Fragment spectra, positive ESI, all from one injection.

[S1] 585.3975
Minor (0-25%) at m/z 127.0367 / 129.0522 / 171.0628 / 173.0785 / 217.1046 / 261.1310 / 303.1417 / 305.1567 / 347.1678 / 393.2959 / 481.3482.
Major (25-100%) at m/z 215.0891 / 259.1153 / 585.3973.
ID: Best ion formula, uncertain: C30H58NaO9+. Observed at 6.2 min.
Annotated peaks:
- 171.0628: C6H12NaO4+
- 173.0785: C6H14NaO4+
- 215.0891: C8H16NaO5+
- 217.1046: C8H18NaO5+
- 259.1153: C10H20NaO6+
- 261.1310: C10H22NaO6+
- 303.1417: C12H24NaO7+
- 305.1567: C12H26NaO7+
- 347.1678: C14H28NaO8+
- 585.3973: C30H58NaO9+ (precursor)

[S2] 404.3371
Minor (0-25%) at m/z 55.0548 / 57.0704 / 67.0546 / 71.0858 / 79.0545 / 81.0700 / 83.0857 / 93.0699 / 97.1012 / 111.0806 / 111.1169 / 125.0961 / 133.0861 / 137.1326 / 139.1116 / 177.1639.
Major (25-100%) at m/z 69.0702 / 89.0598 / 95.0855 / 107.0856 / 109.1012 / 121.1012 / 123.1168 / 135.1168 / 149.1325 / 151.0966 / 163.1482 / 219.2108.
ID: Likely formula C22H42O5 ([M+NH4]+, ion C22H46NO5+). Observed at 6.2 min.
Annotated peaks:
- 55.0548: C4H7+
- 57.0704: C4H9+
- 67.0546: C5H7+
- 69.0702: C5H9+
- 71.0858: C5H11+
- 79.0545: C6H7+
- 81.0700: C6H9+
- 83.0857: C6H11+
- 93.0699: C7H9+
- 95.0855: C7H11+
- 97.1012: C7H13+
- 107.0856: C8H11+
- 109.1012: C8H13+
- 111.1169: C8H15+
- 121.1012: C9H13+
- 123.1168: C9H15+
- 135.1168: C10H15+
- 137.1326: C10H17+
- 139.1116: C9H15O+
- 149.1325: C11H17+
- 151.0966: C6H15O4+
- 163.1482: C12H19+
- 177.1639: C13H21+
- 219.2108: C16H27+

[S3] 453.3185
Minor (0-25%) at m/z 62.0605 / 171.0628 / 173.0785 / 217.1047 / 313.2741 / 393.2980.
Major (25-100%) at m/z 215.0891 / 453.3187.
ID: Best ion formula, uncertain: C24H46NaO6+. Observed at 6.2 min.
Annotated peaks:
- 171.0628: C6H12NaO4+
- 173.0785: C6H14NaO4+
- 215.0891: C8H16NaO5+
- 217.1047: C8H18NaO5+
- 313.2741: C19H37O3+
- 393.2980: C22H42NaO4+
- 453.3187: C24H46NaO6+ (precursor)

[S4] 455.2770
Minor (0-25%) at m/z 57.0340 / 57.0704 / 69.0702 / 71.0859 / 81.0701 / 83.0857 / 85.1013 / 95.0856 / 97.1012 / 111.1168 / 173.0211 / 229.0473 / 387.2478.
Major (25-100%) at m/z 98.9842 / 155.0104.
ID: Tentatively the lipid LPG O-15:1 (C21H43O8P, [M+H]+). Observed at 6.1 min.
Annotated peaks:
- 57.0340: C3H5O+
- 57.0704: C4H9+
- 69.0702: C5H9+
- 83.0857: C6H11+
- 97.1012: C7H13+
- 98.9842: H4O4P+
- 155.0104: C3H8O5P+
- 173.0211: C3H10O6P+
- 229.0473: C6H14O7P+

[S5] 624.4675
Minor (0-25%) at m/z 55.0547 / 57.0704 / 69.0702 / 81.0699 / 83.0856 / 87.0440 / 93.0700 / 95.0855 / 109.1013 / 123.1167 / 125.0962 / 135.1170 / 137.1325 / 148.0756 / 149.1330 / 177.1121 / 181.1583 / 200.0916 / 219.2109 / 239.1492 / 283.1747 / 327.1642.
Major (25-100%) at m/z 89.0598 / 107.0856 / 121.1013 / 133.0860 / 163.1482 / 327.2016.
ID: Likely formula C32H62O10 ([M+NH4]+, ion C32H66NO10+). Observed at 6.2 min.
Annotated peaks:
- 55.0547: C4H7+
- 57.0704: C4H9+
- 69.0702: C5H9+
- 81.0699: C6H9+
- 83.0856: C6H11+
- 87.0440: C4H7O2+
- 89.0598: C4H9O2+
- 93.0700: C7H9+
- 95.0855: C7H11+
- 107.0856: C8H11+
- 109.1013: C8H13+
- 121.1013: C9H13+
- 123.1167: C9H15+
- 125.0962: C8H13O+
- 133.0860: C6H13O3+
- 135.1170: C10H15+
- 137.1325: C10H17+
- 149.1330: C11H17+
- 163.1482: C12H19+
- 177.1121: C8H17O4+
- 181.1583: C12H21O+
- 200.0916: C9H14NO4+
- 219.2109: C16H27+
- 239.1492: C10H23O6+
- 283.1747: C12H27O7+
- 327.1642: C13H27O9+
- 327.2016: C14H31O8+

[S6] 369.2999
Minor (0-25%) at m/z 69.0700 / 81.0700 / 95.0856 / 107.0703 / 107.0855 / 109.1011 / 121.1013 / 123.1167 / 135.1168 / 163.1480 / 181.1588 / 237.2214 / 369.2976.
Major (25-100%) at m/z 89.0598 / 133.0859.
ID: Best ion formula, uncertain: C22H41O4+. Observed at 6.2 min.
Annotated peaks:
- 95.0856: C7H11+
- 107.0855: C8H11+
- 181.1588: C12H21O+
- 237.2214: C16H29O+
- 369.2976: C22H41O4+ (precursor)

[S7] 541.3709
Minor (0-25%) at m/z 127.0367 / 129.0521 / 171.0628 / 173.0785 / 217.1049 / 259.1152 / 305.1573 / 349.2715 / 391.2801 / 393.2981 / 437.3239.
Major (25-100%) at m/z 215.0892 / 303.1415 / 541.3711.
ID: Best ion formula, uncertain: C28H54NaO8+. Observed at 6.2 min.
Annotated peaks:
- 127.0367: C4H8NaO3+
- 129.0521: C4H10NaO3+
- 171.0628: C6H12NaO4+
- 173.0785: C6H14NaO4+
- 215.0892: C8H16NaO5+
- 217.1049: C8H18NaO5+
- 303.1415: C12H24NaO7+
- 305.1573: C12H26NaO7+
- 393.2981: C22H42NaO4+
- 437.3239: C24H46NaO5+
- 541.3711: C28H54NaO8+ (precursor)

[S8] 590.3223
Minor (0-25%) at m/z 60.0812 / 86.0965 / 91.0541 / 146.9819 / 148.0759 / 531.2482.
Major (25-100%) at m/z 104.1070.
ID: Tentatively the lipid LPC 22:6 (C30H50NO7P, [M+Na]+). Observed at 6.1 min.
Annotated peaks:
- 86.0965: C5H12N+
- 104.1070: C5H14NO+
- 146.9819: C2H5NaO4P+
- 531.2482: C27H41NaO7P+

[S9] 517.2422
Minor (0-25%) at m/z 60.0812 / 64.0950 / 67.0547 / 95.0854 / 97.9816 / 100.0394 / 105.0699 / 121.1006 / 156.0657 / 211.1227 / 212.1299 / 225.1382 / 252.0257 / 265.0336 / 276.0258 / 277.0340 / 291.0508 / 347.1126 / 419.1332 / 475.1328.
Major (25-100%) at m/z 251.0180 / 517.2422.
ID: Low-mass fragments fit 156.0657 C7H10NO3+, 100.0394 C4H6NO2+, 60.0812 C3H10N+. No formula scored well. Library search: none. Observed at 6.0 min.

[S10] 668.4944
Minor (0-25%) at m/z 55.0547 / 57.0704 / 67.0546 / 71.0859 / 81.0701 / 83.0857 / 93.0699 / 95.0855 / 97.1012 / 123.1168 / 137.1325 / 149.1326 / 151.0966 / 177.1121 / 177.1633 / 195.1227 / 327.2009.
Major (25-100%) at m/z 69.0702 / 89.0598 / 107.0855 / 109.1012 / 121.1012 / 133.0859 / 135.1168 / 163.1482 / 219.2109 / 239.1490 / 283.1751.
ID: Best ion formula, uncertain: C34H70NO11+. Observed at 6.2 min.
Annotated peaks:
- 55.0547: C4H7+
- 57.0704: C4H9+
- 67.0546: C5H7+
- 69.0702: C5H9+
- 71.0859: C5H11+
- 81.0701: C6H9+
- 83.0857: C6H11+
- 89.0598: C4H9O2+
- 93.0699: C7H9+
- 95.0855: C7H11+
- 97.1012: C7H13+
- 107.0855: C8H11+
- 109.1012: C8H13+
- 121.1012: C9H13+
- 123.1168: C9H15+
- 133.0859: C6H13O3+
- 135.1168: C10H15+
- 137.1325: C10H17+
- 149.1326: C11H17+
- 151.0966: C6H15O4+
- 163.1482: C12H19+
- 177.1121: C8H17O4+
- 177.1633: C13H21+
- 195.1227: C8H19O5+
- 219.2109: C16H27+
- 239.1490: C10H23O6+
- 283.1751: C12H27O7+
- 327.2009: C14H31O8+

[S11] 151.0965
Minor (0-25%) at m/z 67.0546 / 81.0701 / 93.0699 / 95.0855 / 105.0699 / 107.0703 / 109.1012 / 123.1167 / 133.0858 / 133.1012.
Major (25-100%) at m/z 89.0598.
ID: [M+H]+ of C6H14O4; a weak lead is Triethylene glycol, OCCOCCOCCO or something close to it. Likely class: Organooxygen compounds. Observed at 6.2 min.
Annotated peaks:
- 67.0546: C5H7+
- 89.0598: C4H9O2+
Structure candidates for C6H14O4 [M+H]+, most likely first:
- 0.46 Triethylene glycol, OCCOCCOCCO
- 0.54 other

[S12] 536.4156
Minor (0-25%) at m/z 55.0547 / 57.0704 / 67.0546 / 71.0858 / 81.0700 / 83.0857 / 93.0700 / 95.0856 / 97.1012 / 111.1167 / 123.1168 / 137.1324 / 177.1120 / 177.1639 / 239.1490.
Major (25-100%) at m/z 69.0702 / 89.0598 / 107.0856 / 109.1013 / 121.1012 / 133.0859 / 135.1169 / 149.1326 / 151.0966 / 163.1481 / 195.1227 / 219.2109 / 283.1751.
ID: Likely formula C28H54O8 ([M+NH4]+, ion C28H58NO8+). Observed at 6.2 min.
Annotated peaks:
- 55.0547: C4H7+
- 57.0704: C4H9+
- 67.0546: C5H7+
- 69.0702: C5H9+
- 71.0858: C5H11+
- 81.0700: C6H9+
- 83.0857: C6H11+
- 93.0700: C7H9+
- 95.0856: C7H11+
- 97.1012: C7H13+
- 107.0856: C8H11+
- 109.1013: C8H13+
- 111.1167: C8H15+
- 121.1012: C9H13+
- 123.1168: C9H15+
- 135.1169: C10H15+
- 137.1324: C10H17+
- 149.1326: C11H17+
- 151.0966: C6H15O4+
- 163.1481: C12H19+
- 177.1639: C13H21+
- 195.1227: C8H19O5+
- 219.2109: C16H27+
- 239.1490: C10H23O6+
- 283.1751: C12H27O7+

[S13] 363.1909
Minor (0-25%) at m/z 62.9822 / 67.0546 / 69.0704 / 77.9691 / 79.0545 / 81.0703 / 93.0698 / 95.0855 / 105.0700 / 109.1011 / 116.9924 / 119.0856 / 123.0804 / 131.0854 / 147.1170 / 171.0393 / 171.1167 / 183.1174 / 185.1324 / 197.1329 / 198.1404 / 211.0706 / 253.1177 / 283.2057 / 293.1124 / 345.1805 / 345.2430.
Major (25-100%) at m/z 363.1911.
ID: Best ion formula, uncertain: C19H27N2O5+. This scan alone may not settle the call. Observed at 6.1 min.
Annotated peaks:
- 67.0546: C5H7+
- 69.0704: C5H9+
- 79.0545: C6H7+
- 81.0703: C6H9+
- 93.0698: C7H9+
- 95.0855: C7H11+
- 105.0700: C8H9+
- 109.1011: C8H13+
- 116.9924: C2HN2O4+
- 119.0856: C9H11+
- 123.0804: C8H11O+
- 131.0854: C10H11+
- 147.1170: C11H15+
- 171.0393: C6H7N2O4+
- 171.1167: C13H15+
- 183.1174: C14H15+
- 185.1324: C14H17+
- 197.1329: C15H17+
- 211.0706: C9H11N2O4+
- 253.1177: C12H17N2O4+
- 293.1124: C14H17N2O5+
- 345.1805: C19H25N2O4+
- 363.1911: C19H27N2O5+ (precursor)

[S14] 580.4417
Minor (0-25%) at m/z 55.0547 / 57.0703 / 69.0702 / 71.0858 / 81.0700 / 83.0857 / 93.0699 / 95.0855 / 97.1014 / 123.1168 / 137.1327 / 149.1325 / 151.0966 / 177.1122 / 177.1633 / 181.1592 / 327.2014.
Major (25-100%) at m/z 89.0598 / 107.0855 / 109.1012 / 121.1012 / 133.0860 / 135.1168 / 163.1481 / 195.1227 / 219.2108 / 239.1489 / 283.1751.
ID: Likely formula C30H58O9 ([M+NH4]+, ion C30H62NO9+). Observed at 6.2 min.
Annotated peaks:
- 57.0703: C4H9+
- 69.0702: C5H9+
- 71.0858: C5H11+
- 81.0700: C6H9+
- 83.0857: C6H11+
- 89.0598: C4H9O2+
- 93.0699: C7H9+
- 95.0855: C7H11+
- 97.1014: C7H13+
- 107.0855: C8H11+
- 109.1012: C8H13+
- 121.1012: C9H13+
- 123.1168: C9H15+
- 133.0860: C6H13O3+
- 135.1168: C10H15+
- 137.1327: C10H17+
- 149.1325: C11H17+
- 151.0966: C6H15O4+
- 163.1481: C12H19+
- 177.1122: C8H17O4+
- 177.1633: C13H21+
- 181.1592: C12H21O+
- 195.1227: C8H19O5+
- 219.2108: C16H27+
- 239.1489: C10H23O6+
- 283.1751: C12H27O7+
- 327.2014: C14H31O8+

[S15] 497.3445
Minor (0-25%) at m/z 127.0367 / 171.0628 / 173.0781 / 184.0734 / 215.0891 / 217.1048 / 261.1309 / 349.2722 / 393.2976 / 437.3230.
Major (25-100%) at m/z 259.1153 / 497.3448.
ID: Best ion formula, uncertain: C26H50NaO7+. Observed at 6.2 min.
Annotated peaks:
- 171.0628: C6H12NaO4+
- 173.0781: C6H14NaO4+
- 215.0891: C8H16NaO5+
- 217.1048: C8H18NaO5+
- 259.1153: C10H20NaO6+
- 261.1309: C10H22NaO6+
- 497.3448: C26H50NaO7+ (precursor)

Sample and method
Source given for the study: environmental samples
Instrument: Q Exactive
Method: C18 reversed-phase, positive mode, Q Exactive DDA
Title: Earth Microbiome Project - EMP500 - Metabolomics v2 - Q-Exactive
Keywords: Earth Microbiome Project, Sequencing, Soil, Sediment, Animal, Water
